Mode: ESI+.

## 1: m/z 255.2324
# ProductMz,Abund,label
41.041,36,
43.056,12,
55.056,81,C4H7+
57.072,42,
67.055,31,C5H7+
69.070,93,C5H9+
71.085,17,C5H11+
77.039,12,C6H5+
79.053,46,C6H7+
81.070,97,C6H9+
83.055,11,
83.084,100,
85.065,18,C5H9O+
85.096,11,
88.077,23,
91.052,15,
93.068,62,
95.085,66,C7H11+
97.065,30,C6H9O+
97.101,43,C7H13+
101.062,8,
107.085,56,C8H11+
109.103,54,
111.081,17,C7H11O+
111.115,8,
111.121,13,
116.111,13,
121.101,35,C9H13+
123.120,27,
125.096,13,C8H13O+
135.115,37,
139.107,9,
149.140,10,
163.146,20,
177.159,11,
219.209,39,C16H27+
Assignment: The ion is C16H31O2+. Likely class: Fatty Acyls. May be an in-source fragment. Estimated probability 1.00. Retention 8.7 min.

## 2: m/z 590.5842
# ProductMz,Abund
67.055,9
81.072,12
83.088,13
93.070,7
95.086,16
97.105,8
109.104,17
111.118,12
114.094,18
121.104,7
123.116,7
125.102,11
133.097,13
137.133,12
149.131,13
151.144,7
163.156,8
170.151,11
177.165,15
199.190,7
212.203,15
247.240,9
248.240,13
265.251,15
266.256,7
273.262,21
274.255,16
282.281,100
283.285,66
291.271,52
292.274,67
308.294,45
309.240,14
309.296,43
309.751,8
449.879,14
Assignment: Small ions: 163.156 C6H19N4O+, 137.133 C10H17+, 111.118 C8H15+, 95.086 C7H11+, 81.072 C6H9+, 67.055 C5H7+. Tentative formulas, best first: C39H76NO2+ 0.31. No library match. Retention 8.9 min.

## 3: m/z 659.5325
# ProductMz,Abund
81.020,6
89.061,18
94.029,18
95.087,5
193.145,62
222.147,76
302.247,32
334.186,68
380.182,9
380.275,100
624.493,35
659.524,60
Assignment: Losses from the precursor: H2O + NH3 to 624.493. Small ions: 89.061 C4H9O2+. No confident formula. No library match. Retention 8.5 min.

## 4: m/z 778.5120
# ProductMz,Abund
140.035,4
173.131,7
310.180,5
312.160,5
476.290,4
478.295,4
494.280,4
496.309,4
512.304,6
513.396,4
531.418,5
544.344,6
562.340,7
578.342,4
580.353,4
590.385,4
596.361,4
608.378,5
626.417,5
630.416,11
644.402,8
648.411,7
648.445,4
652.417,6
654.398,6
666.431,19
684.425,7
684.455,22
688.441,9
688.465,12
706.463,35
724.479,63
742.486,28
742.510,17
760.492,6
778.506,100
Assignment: Losses from the precursor: 2 H2O to 742.486, 3 H2O to 724.479. Small ions: 140.035 C6H6NO3+. No confident formula. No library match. Retention 8.7 min.

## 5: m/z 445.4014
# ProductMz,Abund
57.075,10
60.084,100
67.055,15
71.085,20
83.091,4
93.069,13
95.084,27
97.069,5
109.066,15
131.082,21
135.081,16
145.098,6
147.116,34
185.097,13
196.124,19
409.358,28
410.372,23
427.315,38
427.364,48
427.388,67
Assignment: Losses from the precursor: H2O to 427.388. Small ions: 109.066 C7H9O+, 71.085 C5H11+, 67.055 C5H7+. No confident formula. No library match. Retention 9.0 min.

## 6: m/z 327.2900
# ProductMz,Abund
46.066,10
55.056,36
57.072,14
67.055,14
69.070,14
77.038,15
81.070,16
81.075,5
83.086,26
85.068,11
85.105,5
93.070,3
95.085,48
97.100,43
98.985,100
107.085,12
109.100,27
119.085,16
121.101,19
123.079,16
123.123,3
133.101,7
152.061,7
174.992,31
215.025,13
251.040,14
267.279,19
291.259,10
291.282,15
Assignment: Likely formula C20H38O3 ([M+H]+, ion C20H39O3+). Retention 9.1 min.

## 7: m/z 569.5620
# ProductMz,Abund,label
69.071,13,C5H9+
79.057,5,
81.071,14,C6H9+
83.087,15,C6H11+
85.103,6,
93.070,6,C7H9+
95.086,13,C7H11+
97.064,7,C6H9O+
97.101,14,C7H13+
100.077,10,C5H10NO+
107.087,9,C8H11+
109.102,15,C8H13+
111.081,8,C7H11O+
111.118,11,C8H15+
114.091,14,C6H12NO+
121.100,18,C9H13+
123.119,6,C9H15+
125.097,9,C8H13O+
128.106,8,C7H14NO+
135.117,18,C10H15+
139.112,5,C9H15O+
142.121,5,C8H16NO+
149.133,15,C11H17+
151.148,7,C11H19+
153.126,5,
156.140,5,
163.149,9,C12H19+
165.170,6,
177.163,10,C13H21+
184.172,5,
191.179,9,C14H23+
209.187,5,
247.242,34,C18H31+
265.253,43,C18H33O+
282.279,100,C18H36NO+
288.289,19,C17H38NO2+
Assignment: Ion formula probably C35H73N2O3+. Another ion of the same compound would help confirm this. Estimated probability 0.57. Retention 8.8 min.

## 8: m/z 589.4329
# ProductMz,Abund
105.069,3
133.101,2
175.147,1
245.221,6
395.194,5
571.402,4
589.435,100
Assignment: Ion formula probably C30H62NaO9+. Another ion of the same compound would help confirm this. Retention 8.5 min.

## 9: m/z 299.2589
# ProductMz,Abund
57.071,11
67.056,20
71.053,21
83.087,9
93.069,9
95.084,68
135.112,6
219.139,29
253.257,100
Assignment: Ion formula probably C18H35O3+. Retention 8.6 min.

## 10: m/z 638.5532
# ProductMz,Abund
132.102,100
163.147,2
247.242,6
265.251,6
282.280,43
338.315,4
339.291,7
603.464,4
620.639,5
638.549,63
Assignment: Tentative formulas, best first: C42H72NO3+ 0.51. If C42H72NO3+: main product ions: 339.291 C21H39O3+, 282.280 C18H36NO+, 265.251 C18H33O+, 247.242 C18H31+, 132.102 C6H14NO2+. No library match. Retention 8.9 min.

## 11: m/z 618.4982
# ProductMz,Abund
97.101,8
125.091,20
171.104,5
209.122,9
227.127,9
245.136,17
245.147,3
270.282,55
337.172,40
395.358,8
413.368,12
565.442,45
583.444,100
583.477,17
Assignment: Ion formula probably C34H68NO8+. Another ion of the same compound would help confirm this. Retention 8.9 min.

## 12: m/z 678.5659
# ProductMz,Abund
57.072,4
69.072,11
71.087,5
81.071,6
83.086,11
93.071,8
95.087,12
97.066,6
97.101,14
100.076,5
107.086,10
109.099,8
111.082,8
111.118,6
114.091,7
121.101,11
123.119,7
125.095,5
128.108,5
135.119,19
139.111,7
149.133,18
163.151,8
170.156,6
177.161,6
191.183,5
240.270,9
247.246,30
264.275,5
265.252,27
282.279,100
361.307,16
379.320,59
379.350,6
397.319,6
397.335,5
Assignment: Small ions: 170.156 C10H20NO+, 149.133 C11H17+, 135.119 C10H15+, 111.118 C8H15+, 111.082 C7H11O+, 107.086 C8H11+, 97.101 C7H13+, 95.087 C7H11+, 93.071 C7H9+, 83.086 C6H11+, 81.071 C6H9+. No confident formula. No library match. Retention 8.8 min.

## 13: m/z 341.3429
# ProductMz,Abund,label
55.056,13,
62.063,10,
67.057,24,
69.071,25,C5H9+
71.054,4,
73.028,15,C3H5O2+
81.074,29,
83.090,16,
85.063,20,C5H9O+
89.064,20,
91.053,16,
95.086,52,C7H11+
97.102,46,C7H13+
109.102,100,C8H13+
114.095,18,
121.099,19,
149.132,10,C11H17+
152.068,11,
191.178,12,
228.091,10,
323.323,8,
Assignment: Ion formula probably C22H45O2+. Estimated probability 0.65. Retention 9.1 min.
Ranked candidates for C22H44O2 [M+H]+: docos-13-ene-1,12-diol, CCCCCCCCC=CC(O)CCCCCCCCCCCO: 24%; other: 76%

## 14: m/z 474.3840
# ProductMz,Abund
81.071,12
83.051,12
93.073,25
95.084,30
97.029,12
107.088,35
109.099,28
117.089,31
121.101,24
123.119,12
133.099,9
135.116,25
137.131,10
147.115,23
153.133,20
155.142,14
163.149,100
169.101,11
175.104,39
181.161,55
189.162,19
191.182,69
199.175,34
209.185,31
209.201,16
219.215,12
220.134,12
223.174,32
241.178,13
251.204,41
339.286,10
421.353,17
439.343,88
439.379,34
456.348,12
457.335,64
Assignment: Small ions: 163.149 C12H19+, 81.071 C6H9+. No confident formula. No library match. Retention 9.0 min.

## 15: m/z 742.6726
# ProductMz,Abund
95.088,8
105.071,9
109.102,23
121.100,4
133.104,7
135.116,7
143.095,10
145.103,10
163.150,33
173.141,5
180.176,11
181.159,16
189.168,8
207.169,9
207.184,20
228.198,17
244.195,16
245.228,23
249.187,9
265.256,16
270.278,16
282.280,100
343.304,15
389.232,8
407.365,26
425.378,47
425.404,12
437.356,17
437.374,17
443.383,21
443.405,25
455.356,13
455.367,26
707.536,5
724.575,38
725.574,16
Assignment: Small ions: 163.150 C12H19+, 109.102 C8H13+, 105.071 C8H9+. No confident formula. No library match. Retention 9.0 min.

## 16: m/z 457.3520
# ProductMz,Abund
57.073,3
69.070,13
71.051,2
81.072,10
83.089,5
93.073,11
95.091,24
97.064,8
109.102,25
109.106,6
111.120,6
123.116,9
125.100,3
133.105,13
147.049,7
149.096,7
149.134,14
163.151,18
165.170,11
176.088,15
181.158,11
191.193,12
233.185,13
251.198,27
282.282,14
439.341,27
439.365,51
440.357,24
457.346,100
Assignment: Losses from the precursor: H2O to 439.341. Small ions: 149.134 C11H17+, 109.102 C8H13+, 69.070 C5H9+. No confident formula. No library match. Retention 9.0 min.

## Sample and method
Source given for the study: unidentified soil organisms
Mass spectrometer: TripleTOF 5600
This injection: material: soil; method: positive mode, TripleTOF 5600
Dataset: Nitrogen deposition soil samples
